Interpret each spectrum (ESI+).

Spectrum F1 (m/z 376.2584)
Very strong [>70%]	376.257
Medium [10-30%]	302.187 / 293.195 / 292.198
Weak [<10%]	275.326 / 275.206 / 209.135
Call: Ion formula probably C21H34N3O3+. This scan alone may not settle the call. It comes off at 1445 s.

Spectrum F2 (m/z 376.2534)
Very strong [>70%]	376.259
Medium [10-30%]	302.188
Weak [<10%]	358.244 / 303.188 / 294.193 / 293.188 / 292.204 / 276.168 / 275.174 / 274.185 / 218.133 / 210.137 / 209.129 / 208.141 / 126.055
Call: Likely CC(C)(C)C(=O)Nc1cc(NC(=O)C(C)(C)C)cc(NC(=O)C(C)(C)C)c1 (C21H33N3O3, [M+H]+). It comes off at 773 s.

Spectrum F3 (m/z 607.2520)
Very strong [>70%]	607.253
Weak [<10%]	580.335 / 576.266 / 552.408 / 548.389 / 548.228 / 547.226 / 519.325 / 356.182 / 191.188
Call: Ion formula probably C32H40NaO10+. This scan alone may not settle the call. It comes off at 1150 s.

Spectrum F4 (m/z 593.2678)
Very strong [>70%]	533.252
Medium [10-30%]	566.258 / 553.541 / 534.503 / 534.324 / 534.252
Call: Ion formula probably C32H42NaO9+. This scan alone may not settle the call. It comes off at 1301 s.

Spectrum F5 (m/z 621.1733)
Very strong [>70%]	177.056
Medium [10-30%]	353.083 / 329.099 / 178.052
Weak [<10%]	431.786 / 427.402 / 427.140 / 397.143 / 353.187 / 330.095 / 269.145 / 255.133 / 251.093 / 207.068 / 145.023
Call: Ion formula probably C29H33O15+. This scan alone may not settle the call. It comes off at 504 s.
Peak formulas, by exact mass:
  m/z 397.143 C26H21O4+
  m/z 353.187 C26H25O+
  m/z 353.083 C16H17O9+
  m/z 251.093 C13H15O5+
  m/z 177.056 C10H9O3+

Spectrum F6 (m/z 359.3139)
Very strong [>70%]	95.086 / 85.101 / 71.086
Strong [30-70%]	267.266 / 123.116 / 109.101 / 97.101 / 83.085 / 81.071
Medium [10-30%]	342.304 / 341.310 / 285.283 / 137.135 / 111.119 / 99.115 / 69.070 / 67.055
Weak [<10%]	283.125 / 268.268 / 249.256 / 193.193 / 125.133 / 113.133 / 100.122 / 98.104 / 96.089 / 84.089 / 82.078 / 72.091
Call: [M+H]+ of MG 18:0, C21H42O4. This scan alone may not settle the call. It comes off at 1327 s.
Peak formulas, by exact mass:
  m/z 267.266 C18H35O+ (C3H8O3 lost)
  m/z 249.256 C18H33+
  m/z 193.193 C14H25+
  m/z 125.133 C9H17+
  m/z 123.116 C9H15+
  m/z 113.133 C8H17+
  m/z 109.101 C8H13+
  m/z 99.115 C7H15+
  m/z 97.101 C7H13+
  m/z 95.086 C7H11+
  m/z 85.101 C6H13+
  m/z 83.085 C6H11+
  m/z 81.071 C6H9+
  m/z 71.086 C5H11+
  m/z 69.070 C5H9+
  m/z 67.055 C5H7+

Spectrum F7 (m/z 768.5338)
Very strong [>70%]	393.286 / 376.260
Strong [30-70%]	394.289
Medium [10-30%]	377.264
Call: C42H70N7O6+; most likely C21H33N3O3 as [2M+NH4]+. No structure assigned. Another ion of the same compound would help confirm this. It comes off at 771 s.

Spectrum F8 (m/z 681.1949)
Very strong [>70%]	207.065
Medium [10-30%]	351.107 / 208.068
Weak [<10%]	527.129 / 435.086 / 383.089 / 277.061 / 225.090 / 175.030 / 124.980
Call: Ion formula probably C31H37O17+. This scan alone may not settle the call. It comes off at 494 s.
Peak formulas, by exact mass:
  m/z 527.129 C19H27O17+
  m/z 351.107 C17H19O8+
  m/z 225.090 C15H13O2+
  m/z 207.065 C11H11O4+

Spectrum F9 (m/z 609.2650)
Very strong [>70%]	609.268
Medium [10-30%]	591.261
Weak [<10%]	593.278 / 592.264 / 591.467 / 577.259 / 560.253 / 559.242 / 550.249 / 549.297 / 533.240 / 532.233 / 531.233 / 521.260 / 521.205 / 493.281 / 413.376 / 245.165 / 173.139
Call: Ion formula probably C32H42NaO10+. This scan alone may not settle the call. It comes off at 1241 s.
Peak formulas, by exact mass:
  m/z 609.268 C32H42NaO10+ precursor
  m/z 591.261 C32H40NaO9+ (H2O lost)

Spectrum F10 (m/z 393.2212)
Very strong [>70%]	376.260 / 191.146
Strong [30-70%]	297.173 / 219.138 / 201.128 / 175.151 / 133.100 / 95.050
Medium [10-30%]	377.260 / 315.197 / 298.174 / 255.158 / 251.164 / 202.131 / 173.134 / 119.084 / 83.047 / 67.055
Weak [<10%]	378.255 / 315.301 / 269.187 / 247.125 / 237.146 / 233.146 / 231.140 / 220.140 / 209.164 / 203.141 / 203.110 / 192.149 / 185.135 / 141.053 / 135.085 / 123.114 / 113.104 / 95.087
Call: Ion formula probably C29H29O+. May be an in-source fragment. Much of the strong signal is not assigned to this ion. It comes off at 795 s.

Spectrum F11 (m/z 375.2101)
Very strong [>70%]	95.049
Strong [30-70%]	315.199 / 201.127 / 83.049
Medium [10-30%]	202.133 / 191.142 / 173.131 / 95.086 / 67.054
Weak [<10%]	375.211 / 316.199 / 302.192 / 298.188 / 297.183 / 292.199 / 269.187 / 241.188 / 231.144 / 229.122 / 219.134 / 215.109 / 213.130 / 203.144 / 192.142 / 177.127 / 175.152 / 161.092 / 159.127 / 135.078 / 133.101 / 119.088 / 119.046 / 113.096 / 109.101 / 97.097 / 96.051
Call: Ion formula probably C29H27+. May be an in-source fragment. Much of the strong signal is not assigned to this ion. It comes off at 794 s.

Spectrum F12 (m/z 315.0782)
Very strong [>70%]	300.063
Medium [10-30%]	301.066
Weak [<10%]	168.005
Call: Reads as metal adduct ion. It comes off at 726 s.

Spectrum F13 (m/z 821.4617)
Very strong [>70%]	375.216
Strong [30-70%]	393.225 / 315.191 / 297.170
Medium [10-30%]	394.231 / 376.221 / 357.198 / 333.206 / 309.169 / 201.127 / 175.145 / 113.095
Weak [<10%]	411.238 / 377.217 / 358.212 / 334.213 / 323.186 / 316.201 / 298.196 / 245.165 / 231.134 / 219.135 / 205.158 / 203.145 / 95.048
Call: Ion formula probably C44H69O14+. This scan alone may not settle the call. It comes off at 795 s.
Peak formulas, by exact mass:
  m/z 411.238 C22H35O7+
  m/z 377.217 C18H33O8+
  m/z 375.216 C22H31O5+
  m/z 333.206 C20H29O4+
  m/z 323.186 C18H27O5+
  m/z 315.191 C20H27O3+
  m/z 309.169 C17H25O5+
  m/z 297.170 C16H25O5+
  m/z 205.158 C14H21O+
  m/z 201.127 C14H17O+
  m/z 113.095 C7H13O+
  m/z 95.048 C6H7O+

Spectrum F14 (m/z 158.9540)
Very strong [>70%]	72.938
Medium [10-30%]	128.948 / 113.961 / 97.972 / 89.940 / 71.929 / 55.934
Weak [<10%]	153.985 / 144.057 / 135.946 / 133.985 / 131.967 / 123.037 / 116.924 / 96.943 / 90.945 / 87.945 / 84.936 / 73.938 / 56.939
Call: Reads as inorganic or metal-containing ion. It comes off at 1667 s.

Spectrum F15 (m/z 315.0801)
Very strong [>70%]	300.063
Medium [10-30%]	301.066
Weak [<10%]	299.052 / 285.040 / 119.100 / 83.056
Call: Reads as metal adduct ion. It comes off at 751 s.

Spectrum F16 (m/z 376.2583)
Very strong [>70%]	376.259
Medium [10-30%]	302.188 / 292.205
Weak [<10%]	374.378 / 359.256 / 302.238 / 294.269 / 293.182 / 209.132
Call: Tentatively CC(C)(C)C(=O)Nc1cc(NC(=O)C(C)(C)C)cc(NC(=O)C(C)(C)C)c1 or a related isomer (C21H33N3O3, [M+H]+). Class: Benzene and substituted derivatives. It comes off at 1479 s.
Peak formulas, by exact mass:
  m/z 376.259 C21H34N3O3+ precursor
  m/z 302.188 C17H24N3O2+ (C4H10O lost)
Ranked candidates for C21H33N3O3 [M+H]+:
  CC(C)(C)C(=O)Nc1cc(NC(=O)C(C)(C)C)cc(NC(=O)C(C)(C)C)c1 38%
  something else 62%

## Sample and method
Source: Eremophila conferta
Instrument: micrOTOF-Q II
Study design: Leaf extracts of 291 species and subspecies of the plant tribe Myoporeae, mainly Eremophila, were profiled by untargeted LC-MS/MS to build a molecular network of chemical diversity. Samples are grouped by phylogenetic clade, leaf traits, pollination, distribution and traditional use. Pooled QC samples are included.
This injection: setting: eremean; material: leaf extract; phylogenetic clade: h10
Project: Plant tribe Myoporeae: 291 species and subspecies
